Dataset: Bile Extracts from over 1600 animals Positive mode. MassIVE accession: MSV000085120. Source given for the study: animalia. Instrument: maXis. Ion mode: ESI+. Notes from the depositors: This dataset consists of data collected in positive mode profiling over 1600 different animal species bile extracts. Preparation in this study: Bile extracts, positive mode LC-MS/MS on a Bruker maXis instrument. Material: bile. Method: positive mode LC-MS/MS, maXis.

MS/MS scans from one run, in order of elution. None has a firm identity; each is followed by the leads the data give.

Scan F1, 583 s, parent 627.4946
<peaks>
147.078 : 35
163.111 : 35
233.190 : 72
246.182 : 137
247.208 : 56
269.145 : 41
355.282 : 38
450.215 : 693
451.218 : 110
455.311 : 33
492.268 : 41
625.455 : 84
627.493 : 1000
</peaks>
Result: Ion formula probably C38H68NaO5+. This scan alone may not settle the call.

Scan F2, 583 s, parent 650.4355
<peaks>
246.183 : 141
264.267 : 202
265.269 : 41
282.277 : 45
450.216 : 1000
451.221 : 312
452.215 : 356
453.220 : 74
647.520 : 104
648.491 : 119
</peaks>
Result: Ion formula probably C33H65NO9P+. The call may need more than this one scan. Some main peaks are unassigned, so the spectrum may be mixed.

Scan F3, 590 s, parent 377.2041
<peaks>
141.088 : 96 = C6H14NaO2+
146.979 : 252
203.040 : 49
221.007 : 45
221.053 : 580 = C6H15NaO5P+ loss of C10H20O
277.114 : 659
278.117 : 40
321.142 : 404 = C12H27NaO6P+ loss of C4H8
322.145 : 35
375.364 : 59
377.203 : 1000 = C16H35NaO6P+ precursor
</peaks>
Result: C16H35NaO6P+; most likely C16H35O6P as [M+Na]+. No structure assigned. Class: Organic phosphoric acids and derivatives.
Chance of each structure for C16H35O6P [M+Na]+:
- 0.22 CCCCOCCOP(=O)(OCCCC)OCCOCCCC (in silico)
- 0.78 something else

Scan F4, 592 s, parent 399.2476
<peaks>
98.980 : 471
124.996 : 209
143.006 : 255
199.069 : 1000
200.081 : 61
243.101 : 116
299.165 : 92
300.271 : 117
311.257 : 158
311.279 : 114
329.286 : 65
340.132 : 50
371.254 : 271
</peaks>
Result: Ion formula probably C18H40O7P+.

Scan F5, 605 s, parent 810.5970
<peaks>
146.980 : 1000
184.072 : 976
185.074 : 104
450.218 : 179 = C18H38NNaO8P+
452.217 : 92
526.271 : 116
603.527 : 154
605.546 : 202
625.510 : 257
626.516 : 160
627.530 : 382
628.532 : 142
749.510 : 249
750.510 : 145
751.517 : 230 = C41H77NaO8P+ loss of C3H9N
752.533 : 118
808.593 : 250
810.595 : 386 = C44H86NNaO8P+ precursor
</peaks>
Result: The ion is C44H86NNaO8P+. Class: Glycerophospholipids.

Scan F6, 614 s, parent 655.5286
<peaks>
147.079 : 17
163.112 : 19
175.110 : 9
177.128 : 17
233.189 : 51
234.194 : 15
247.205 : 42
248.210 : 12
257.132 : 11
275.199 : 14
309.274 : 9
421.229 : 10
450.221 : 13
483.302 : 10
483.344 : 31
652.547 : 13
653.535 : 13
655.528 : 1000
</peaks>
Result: Unknown.

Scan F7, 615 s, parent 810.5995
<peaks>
146.981 : 887
184.072 : 1000 = C5H15NO4P+
185.076 : 97
343.297 : 672 = C24H39O+
344.300 : 160
450.218 : 178
452.220 : 93
603.530 : 111 = C39H71O4+
605.555 : 170
625.516 : 298
626.520 : 171 = C37H73NO4P+ loss of C9H12O4
627.532 : 261 = C41H71O4+ loss of C5H14NO4P
628.534 : 128
749.512 : 200
750.516 : 117 = C43H75O8P+•
751.527 : 273
808.584 : 241
810.605 : 398 = C46H85NO8P+ precursor
</peaks>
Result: Likely the lipid PC 38:4 (C46H84NO8P, [M+H]+).

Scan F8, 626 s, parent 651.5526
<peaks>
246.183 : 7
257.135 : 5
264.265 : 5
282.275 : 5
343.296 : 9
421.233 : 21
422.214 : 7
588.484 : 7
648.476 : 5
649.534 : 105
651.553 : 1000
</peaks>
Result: Ion formula probably C40H75O6+.

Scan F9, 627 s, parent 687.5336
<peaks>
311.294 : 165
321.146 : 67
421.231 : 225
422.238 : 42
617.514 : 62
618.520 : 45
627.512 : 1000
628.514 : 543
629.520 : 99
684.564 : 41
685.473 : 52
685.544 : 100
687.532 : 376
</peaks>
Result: Likely inorganic or metal-containing ion.

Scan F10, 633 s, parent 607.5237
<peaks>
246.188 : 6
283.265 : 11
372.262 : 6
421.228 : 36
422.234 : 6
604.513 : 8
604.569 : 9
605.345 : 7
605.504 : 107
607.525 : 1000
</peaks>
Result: Likely inorganic or metal-containing ion. This scan alone may not settle the call.

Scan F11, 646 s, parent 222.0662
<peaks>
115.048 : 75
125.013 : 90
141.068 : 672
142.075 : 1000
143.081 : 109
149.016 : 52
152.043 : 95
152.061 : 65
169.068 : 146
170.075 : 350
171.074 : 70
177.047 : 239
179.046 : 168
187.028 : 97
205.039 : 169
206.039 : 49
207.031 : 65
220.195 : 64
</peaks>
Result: Ion formula probably C12H13ClNO+. This scan alone may not settle the call.

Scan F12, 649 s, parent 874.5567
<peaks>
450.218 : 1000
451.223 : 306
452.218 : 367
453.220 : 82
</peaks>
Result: Ion formula probably C47H82NNaO10P+. This ion alone may not settle the call.

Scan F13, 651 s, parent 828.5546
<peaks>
146.981 : 667
164.992 : 73
184.072 : 131 = C5H15NO4P+
282.127 : 123 = C21H16N+
510.273 : 305 = C30H41NO4P+
511.281 : 125
512.273 : 110 = C26H43NO7P+
513.241 : 64
623.505 : 203
624.512 : 92 = C44H66NO+
645.487 : 1000 = C46H63NO+•
646.492 : 487
647.498 : 241
648.503 : 63
769.482 : 461
770.486 : 247 = C45H71O8P+•
771.493 : 132
828.557 : 447 = C48H79NO8P+ precursor
</peaks>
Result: A weak lead: PC 40:9, C48H78NO8P, [M+H]+. The call may need more than this one scan.

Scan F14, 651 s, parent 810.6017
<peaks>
146.981 : 631
184.072 : 1000 = C5H15NO4P+
185.076 : 111
603.537 : 97
605.553 : 104
606.548 : 45
625.519 : 226 = C44H67NO+•
626.522 : 111
627.535 : 192
628.536 : 78 = C37H75NO4P+ loss of C9H10O4
749.510 : 153
750.510 : 79
751.525 : 150 = C43H76O8P+ loss of C3H9N
752.530 : 52
808.594 : 168
810.596 : 166
</peaks>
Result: C46H85NO8P+; most likely C46H84NO8P as [M+H]+. No structure assigned. Class: Glycerophospholipids.

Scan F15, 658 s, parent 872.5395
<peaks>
146.980 : 203 = C3HNO6+•
246.187 : 56
450.219 : 1000
451.220 : 250
452.216 : 197
599.506 : 55
621.483 : 247
622.484 : 123
625.512 : 58
745.481 : 229
746.484 : 114
749.512 : 68
804.454 : 68
804.560 : 264
805.564 : 135
808.578 : 86
869.706 : 98
870.703 : 58
</peaks>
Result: Ion formula probably C47H80NNaO10P+. This ion alone may not settle the call.

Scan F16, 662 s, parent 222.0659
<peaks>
117.071 : 87
125.012 : 82
138.012 : 90
141.070 : 474
142.076 : 1000 = C11H10+•
143.083 : 95
150.988 : 61
152.061 : 84
169.062 : 248
170.042 : 54
170.071 : 329 = C12H10O+•
171.077 : 137
177.045 : 470 = C11H10Cl+ loss of CH3NO
178.045 : 99
179.037 : 89
205.038 : 183
207.041 : 55
220.169 : 64
</peaks>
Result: Ion formula probably C12H13ClNO+. This scan alone may not settle the call.

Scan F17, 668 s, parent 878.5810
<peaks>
146.980 : 529 = C2H5NaO4P+
450.215 : 201
452.213 : 228
466.211 : 1000
467.214 : 312
468.207 : 167
625.520 : 194
626.514 : 133
627.529 : 132
749.509 : 174
750.490 : 111
750.519 : 131
751.523 : 200
752.536 : 94
808.590 : 294
809.593 : 265
810.599 : 264
811.599 : 179 = C46H86NO8P+•
</peaks>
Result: Ion formula probably C47H86NNaO10P+. This ion alone may not settle the call.

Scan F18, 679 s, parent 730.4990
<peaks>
146.979 : 84
177.043 : 64
184.071 : 408 = C5H15NO4P+
321.145 : 249
377.205 : 490 = C18H34O6P+
378.211 : 63
421.230 : 561 = C20H38O7P+
422.236 : 217
450.198 : 119 = C20H35O9P+•
479.412 : 115
496.444 : 117
700.489 : 1000 = C38H71NO8P+ loss of CH2O
701.426 : 80
701.492 : 613 = C38H72NO8P+•
702.486 : 479
703.487 : 133
728.569 : 83
730.499 : 774 = C39H73NO9P+ precursor
</peaks>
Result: A weak lead: PS 33:1, C39H74NO10P, [M+H-H2O]+.

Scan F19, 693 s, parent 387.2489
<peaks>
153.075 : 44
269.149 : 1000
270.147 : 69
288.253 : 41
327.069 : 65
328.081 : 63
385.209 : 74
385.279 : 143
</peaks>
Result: Not annotated.

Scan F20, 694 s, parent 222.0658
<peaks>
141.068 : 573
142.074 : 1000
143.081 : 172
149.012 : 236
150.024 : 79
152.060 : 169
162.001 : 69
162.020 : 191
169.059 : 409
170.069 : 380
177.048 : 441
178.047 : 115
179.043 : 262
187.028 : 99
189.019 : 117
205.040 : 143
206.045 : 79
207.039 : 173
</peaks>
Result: Ion formula probably C12H13ClNO+. This scan alone may not settle the call. Some main peaks are unassigned, so the spectrum may be mixed.

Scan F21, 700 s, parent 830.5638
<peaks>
146.980 : 1000 = C2H5NaO4P+
184.068 : 316
321.132 : 109
421.234 : 158
625.519 : 135
645.482 : 688
646.473 : 148
647.433 : 113
647.495 : 390
648.504 : 172
649.522 : 127
769.468 : 196
771.485 : 244 = C43H73NaO8P+ loss of C3H9N
772.492 : 99
773.503 : 127 = C43H75NaO8P+ loss of C3H7N
828.501 : 93
828.564 : 158
830.570 : 161 = C46H82NNaO8P+ precursor
</peaks>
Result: Likely the lipid PC O-38:6;O (C46H82NO8P, [M+Na]+).

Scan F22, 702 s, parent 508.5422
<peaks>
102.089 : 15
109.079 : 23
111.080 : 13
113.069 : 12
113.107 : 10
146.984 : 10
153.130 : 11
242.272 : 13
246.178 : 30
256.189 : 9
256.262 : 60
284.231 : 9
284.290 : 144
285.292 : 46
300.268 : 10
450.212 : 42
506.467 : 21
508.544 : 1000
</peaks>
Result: C34H70NO+; most likely C34H69NO as [M+H]+. No structure assigned.

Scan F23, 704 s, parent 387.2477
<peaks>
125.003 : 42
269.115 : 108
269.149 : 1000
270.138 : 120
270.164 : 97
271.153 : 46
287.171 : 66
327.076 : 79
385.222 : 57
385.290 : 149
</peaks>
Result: Tentative formulas, best first: C19H35N2O6+ (score 0.08, explains 41%).

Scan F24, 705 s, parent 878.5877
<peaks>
137.130 : 60
146.978 : 177 = C3HNO6+•
233.188 : 175 = C16H25O+
273.219 : 147 = C19H29O+
411.358 : 262
412.360 : 89
450.217 : 1000
451.223 : 316
452.217 : 390
453.230 : 64
466.211 : 60
625.508 : 85
627.528 : 60
749.514 : 68
751.508 : 58
808.576 : 105
810.602 : 116
811.600 : 60
</peaks>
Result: Ion formula probably C47H86NNaO10P+. This ion alone may not settle the call.

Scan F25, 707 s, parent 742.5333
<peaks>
146.975 : 42
184.071 : 1000 = C5H15NO4P+
185.078 : 60
221.053 : 44
246.189 : 61
321.147 : 41 = C21H21O3+
341.260 : 189
342.267 : 131
343.126 : 58
421.233 : 145 = C20H38O7P+
450.217 : 290
451.212 : 105
452.170 : 46
452.221 : 70
453.221 : 44
742.532 : 567 = C41H77NO8P+ precursor
</peaks>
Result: Ion formula probably C41H77NO8P+. Class: Glycerophospholipids. This scan alone may not settle the call.
